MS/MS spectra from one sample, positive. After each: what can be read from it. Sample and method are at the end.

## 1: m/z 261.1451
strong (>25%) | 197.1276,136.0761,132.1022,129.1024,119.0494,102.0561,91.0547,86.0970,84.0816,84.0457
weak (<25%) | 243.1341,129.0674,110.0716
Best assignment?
Likely formula C11H20N2O5 ([M+H]+, ion C11H21N2O5+). Class: Carboxylic acids and derivatives. Estimated probability 1.00. It comes off at 42 s.
Peak formulas, by exact mass: 243.1341 = C11H19N2O4+ loss of H2O; 197.1276 = C10H17N2O2+ loss of CH2O2 + H2O; 132.1022 = C6H14NO2+; 119.0494 = C8H7O+; 91.0547 = C7H7+; 86.0970 = C5H12N+; 84.0816 = C5H10N+

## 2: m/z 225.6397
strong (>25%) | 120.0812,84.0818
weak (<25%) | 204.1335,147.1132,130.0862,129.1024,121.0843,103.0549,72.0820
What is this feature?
No confident match or formula. It comes off at 44 s.

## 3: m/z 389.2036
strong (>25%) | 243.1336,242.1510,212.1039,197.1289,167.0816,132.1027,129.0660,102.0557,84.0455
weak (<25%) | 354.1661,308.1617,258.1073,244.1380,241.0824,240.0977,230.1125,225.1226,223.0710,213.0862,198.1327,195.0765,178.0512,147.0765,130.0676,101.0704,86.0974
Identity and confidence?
[M+H]+ of C16H28N4O7; a weak lead is Glu-Gln-Leu, CC(C)CC(NC(=O)C(CCC(N)=O)NC(=O)C(N)CCC(=O)O)C(=O)O or something close to it. Class: Carboxylic acids and derivatives. Estimated probability 0.51. It comes off at 59 s.
Peak formulas, by exact mass: 354.1661 = C16H24N3O6+ loss of H2O + NH3; 308.1617 = C15H22N3O4+ loss of CH7NO3; 258.1073 = C10H16N3O5+; 243.1336 = C11H19N2O4+; 241.0824 = C10H13N2O5+; 240.0977 = C10H14N3O4+; 230.1125 = C9H16N3O4+; 225.1226 = C11H17N2O3+; 213.0862 = C9H13N2O4+; 212.1039 = C11H16O4+•; 197.1289 = C10H17N2O2+; 195.0765 = C9H11N2O3+; 167.0816 = C8H11N2O2+; 147.0765 = C5H11N2O3+; 132.1027 = C6H14NO2+; 129.0660 = C5H9N2O2+; 102.0557 = C4H8NO2+; 101.0704 = C4H9N2O+
Ranked candidates for C16H28N4O7 [M+H]+: 0.24 Glu-Gln-Leu, CC(C)CC(NC(=O)C(CCC(N)=O)NC(=O)C(N)CCC(=O)O)C(=O)O; 0.06 Glu-Gln-Ile, CCC(C)C(NC(=O)C(CCC(N)=O)NC(=O)C(N)CCC(=O)O)C(=O)O; 0.03 Gln-Glu-Leu, CC(C)CC(NC(=O)C(CCC(=O)O)NC(=O)C(N)CCC(N)=O)C(=O)O; 0.67 none of these

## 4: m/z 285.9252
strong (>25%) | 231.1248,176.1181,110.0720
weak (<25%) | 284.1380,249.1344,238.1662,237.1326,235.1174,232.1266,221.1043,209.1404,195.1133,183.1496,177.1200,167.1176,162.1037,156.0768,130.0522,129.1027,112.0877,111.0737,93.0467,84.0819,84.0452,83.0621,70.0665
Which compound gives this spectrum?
Not annotated. It comes off at 49 s.

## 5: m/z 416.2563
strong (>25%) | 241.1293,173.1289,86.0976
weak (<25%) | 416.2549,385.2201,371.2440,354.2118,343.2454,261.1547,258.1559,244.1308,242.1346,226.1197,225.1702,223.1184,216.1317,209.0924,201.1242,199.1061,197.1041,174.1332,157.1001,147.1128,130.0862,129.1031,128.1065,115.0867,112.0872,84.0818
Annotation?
Fragments with one fitting formula: 147.1128 C6H15N2O2+, 130.0862 C6H12NO2+, 115.0867 C5H11N2O+. It comes off at 38 s.

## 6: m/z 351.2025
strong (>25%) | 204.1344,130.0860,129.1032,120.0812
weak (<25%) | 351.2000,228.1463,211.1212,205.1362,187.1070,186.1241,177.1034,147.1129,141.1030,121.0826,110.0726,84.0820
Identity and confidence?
[M+H]+ of C17H26N4O4; probably phenylalanylglycyllysine, NCCCCC(NC(=O)CNC(=O)C(N)Cc1ccccc1)C(=O)O or a near isomer. Class: Polypeptides. Estimated probability 0.74. It comes off at 44 s.
Peak formulas, by exact mass: 351.2000 = C17H27N4O4+ precursor; 204.1344 = C8H18N3O3+; 187.1070 = C8H15N2O3+; 186.1241 = C8H16N3O2+; 147.1129 = C6H15N2O2+; 141.1030 = C7H13N2O+; 130.0860 = C6H12NO2+
Ranked candidates for C17H26N4O4 [M+H]+: 0.74 phenylalanylglycyllysine, NCCCCC(NC(=O)CNC(=O)C(N)Cc1ccccc1)C(=O)O; 0.26 none of these

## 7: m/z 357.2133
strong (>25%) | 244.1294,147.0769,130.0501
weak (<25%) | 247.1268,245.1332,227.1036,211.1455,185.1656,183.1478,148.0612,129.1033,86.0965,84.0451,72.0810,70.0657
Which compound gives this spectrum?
[M+H]+ of C16H28N4O5; a weak lead is Ile-Pro-Gln, CCC(C)C(N)C(=O)N1CCCC1C(=O)NC(CCC(N)=O)C(=O)O or something close to it. Estimated probability 0.51. It comes off at 41 s.
Peak formulas, by exact mass: 244.1294 = C10H18N3O4+; 227.1036 = C10H15N2O4+; 185.1656 = C10H21N2O+; 148.0612 = C5H10NO4+; 147.0769 = C5H11N2O3+; 130.0501 = C5H8NO3+; 86.0965 = C5H12N+; 84.0451 = C4H6NO+; 72.0810 = C4H10N+; 70.0657 = C4H8N+
Ranked candidates for C16H28N4O5 [M+H]+: 0.08 Ile-Pro-Gln, CCC(C)C(N)C(=O)N1CCCC1C(=O)NC(CCC(N)=O)C(=O)O; 0.06 Leu-Pro-Gln, CC(C)CC(N)C(=O)N1CCCC1C(=O)NC(CCC(N)=O)C(=O)O; 0.86 none of these

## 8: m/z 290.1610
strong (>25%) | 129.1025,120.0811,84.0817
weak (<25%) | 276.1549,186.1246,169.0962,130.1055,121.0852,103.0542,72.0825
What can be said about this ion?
Fragments with one fitting formula: 103.0542 C8H7+. It comes off at 57 s.

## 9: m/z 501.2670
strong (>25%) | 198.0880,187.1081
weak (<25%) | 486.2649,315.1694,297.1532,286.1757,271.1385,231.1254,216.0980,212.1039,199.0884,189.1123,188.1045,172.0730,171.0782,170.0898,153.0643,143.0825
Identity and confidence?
Ion formula probably C21H37N6O8+. Estimated probability 0.55. It comes off at 48 s.
Peak formulas, by exact mass: 315.1694 = C18H23N2O3+; 286.1757 = C13H24N3O4+; 271.1385 = C10H23O8+; 216.0980 = C8H14N3O4+; 198.0880 = C8H12N3O3+; 187.1081 = C8H15N2O3+; 171.0782 = C10H9N3+•; 153.0643 = C5H7N5O+•

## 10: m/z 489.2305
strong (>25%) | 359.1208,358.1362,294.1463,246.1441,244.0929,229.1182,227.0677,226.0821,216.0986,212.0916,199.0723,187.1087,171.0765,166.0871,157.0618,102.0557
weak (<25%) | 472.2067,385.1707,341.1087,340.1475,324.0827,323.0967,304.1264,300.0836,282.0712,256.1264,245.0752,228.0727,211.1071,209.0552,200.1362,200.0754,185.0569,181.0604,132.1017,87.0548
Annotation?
[M+H]+ of C19H32N6O9; a weak lead is CCC(C)C(NC(=O)C(CC(N)=O)NC(=O)C(CCC(=O)O)NC(=O)C(N)CC(N)=O)C(=O)O or something close to it. Estimated probability 0.52. It comes off at 57 s.
Peak formulas, by exact mass: 385.1707 = C16H25N4O7+; 358.1362 = C13H20N5O7+; 341.1087 = C13H17N4O7+; 324.0827 = C15H16O8+•; 323.0967 = C10H17N3O9+•; 282.0712 = C11H12N3O6+; 246.1441 = C10H20N3O4+; 244.0929 = C9H14N3O5+; 229.1182 = C10H17N2O4+; 227.0677 = C10H7N6O+; 226.0821 = C9H12N3O4+; 216.0986 = C8H14N3O4+; 212.0916 = C10H14NO4+; 211.1071 = C10H15N2O3+; 209.0552 = C9H9N2O4+; 199.0723 = C9H7N6+; 185.0569 = C8H5N6+; 181.0604 = C8H9N2O3+; 171.0765 = C7H11N2O3+; 166.0871 = C9H12NO2+; 132.1017 = C6H14NO2+; 102.0557 = C4H8NO2+; 87.0548 = C3H7N2O+
Ranked candidates for C19H32N6O9 [M+H]+: 0.25 CCC(C)C(NC(=O)C(CC(N)=O)NC(=O)C(CCC(=O)O)NC(=O)C(N)CC(N)=O)C(=O)O; 0.08 CC(C)CC(NC(=O)C(CC(N)=O)NC(=O)C(CCC(=O)O)NC(=O)C(N)CC(N)=O)C(=O)O (in silico); 0.67 none of these

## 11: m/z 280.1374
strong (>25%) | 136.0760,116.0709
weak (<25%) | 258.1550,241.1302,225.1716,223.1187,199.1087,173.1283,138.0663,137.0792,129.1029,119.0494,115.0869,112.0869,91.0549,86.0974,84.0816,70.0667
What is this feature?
[M+H]+ of C14H18N2O4; probably tyrosyl-proline, NC(Cc1ccc(O)cc1)C(=O)N1CCCC1C(=O)O or a near isomer. Class: Carboxylic acids and derivatives. The selected precursor is its M+1 isotope peak. Estimated probability 0.80. It comes off at 41 s.

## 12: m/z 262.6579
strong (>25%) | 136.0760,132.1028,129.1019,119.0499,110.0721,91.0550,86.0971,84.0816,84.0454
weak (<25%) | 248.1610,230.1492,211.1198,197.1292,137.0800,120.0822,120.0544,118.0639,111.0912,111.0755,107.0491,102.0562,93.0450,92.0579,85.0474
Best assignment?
Unassigned. It comes off at 41 s.

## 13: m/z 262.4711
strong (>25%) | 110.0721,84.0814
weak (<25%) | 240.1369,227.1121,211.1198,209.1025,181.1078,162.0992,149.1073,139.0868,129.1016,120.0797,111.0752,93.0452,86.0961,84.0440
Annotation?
Not annotated. It comes off at 52 s.

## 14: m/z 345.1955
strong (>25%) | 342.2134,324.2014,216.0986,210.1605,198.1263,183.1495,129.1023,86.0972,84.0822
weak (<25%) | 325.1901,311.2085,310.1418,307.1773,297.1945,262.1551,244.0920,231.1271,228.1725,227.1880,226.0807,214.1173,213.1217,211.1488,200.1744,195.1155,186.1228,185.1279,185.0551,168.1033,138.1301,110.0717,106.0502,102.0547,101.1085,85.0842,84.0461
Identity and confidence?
Precursor loses H2S to 311.2085. Fragments with one fitting formula: 106.0502 C3H8NO3+, 102.0547 C4H8NO2+. It comes off at 44 s.

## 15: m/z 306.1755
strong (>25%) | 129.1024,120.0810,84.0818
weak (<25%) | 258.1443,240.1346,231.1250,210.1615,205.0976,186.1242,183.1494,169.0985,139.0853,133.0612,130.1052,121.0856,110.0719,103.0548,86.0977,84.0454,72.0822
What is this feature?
Fragments with one fitting formula: 103.0548 C8H7+. It comes off at 62 s.

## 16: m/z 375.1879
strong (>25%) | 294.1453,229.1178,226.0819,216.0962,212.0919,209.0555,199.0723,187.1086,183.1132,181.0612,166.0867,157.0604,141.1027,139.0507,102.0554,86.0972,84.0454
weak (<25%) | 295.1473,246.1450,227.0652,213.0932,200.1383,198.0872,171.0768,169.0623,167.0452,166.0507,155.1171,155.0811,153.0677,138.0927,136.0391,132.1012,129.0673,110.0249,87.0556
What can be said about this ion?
[M+H]+ of C15H26N4O7; a weak lead is Glu-Asn-Leu, CC(C)CC(NC(=O)C(CC(N)=O)NC(=O)C(N)CCC(=O)O)C(=O)O or something close to it. Estimated probability 0.51. It comes off at 52 s.
Peak formulas, by exact mass: 294.1453 = C14H20N3O4+ loss of CH7NO3; 246.1450 = C10H20N3O4+; 229.1178 = C10H17N2O4+; 227.0652 = C9H11N2O5+; 226.0819 = C9H12N3O4+; 212.0919 = C10H14NO4+; 200.1383 = C9H18N3O2+; 198.0872 = C8H12N3O3+; 187.1086 = C8H15N2O3+; 183.1132 = C9H15N2O2+; 181.0612 = C8H9N2O3+; 171.0768 = C7H11N2O3+; 167.0452 = C7H7N2O3+; 166.0867 = C9H12NO2+; 166.0507 = C8H8NO3+; 157.0604 = C6H9N2O3+; 155.1171 = C8H15N2O+; 155.0811 = C7H11N2O2+; 141.1027 = C7H13N2O+; 139.0507 = C6H7N2O2+; 136.0391 = C7H6NO2+; 132.1012 = C6H14NO2+; 102.0554 = C4H8NO2+; 87.0556 = C3H7N2O+; 86.0972 = C5H12N+
Ranked candidates for C15H26N4O7 [M+H]+: 0.21 Glu-Asn-Leu, CC(C)CC(NC(=O)C(CC(N)=O)NC(=O)C(N)CCC(=O)O)C(=O)O; 0.07 Glu-Asn-Ile, CCC(C)C(NC(=O)C(CC(N)=O)NC(=O)C(N)CCC(=O)O)C(=O)O; 0.72 none of these

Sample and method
Source given for the study: food metagenome
Instrument: maXis
Preparation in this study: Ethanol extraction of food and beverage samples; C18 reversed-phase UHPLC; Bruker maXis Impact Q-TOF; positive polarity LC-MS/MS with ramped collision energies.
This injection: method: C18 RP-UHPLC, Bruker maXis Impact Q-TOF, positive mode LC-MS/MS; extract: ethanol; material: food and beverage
Study: Global Foodomics dataset 3500
Tags: food
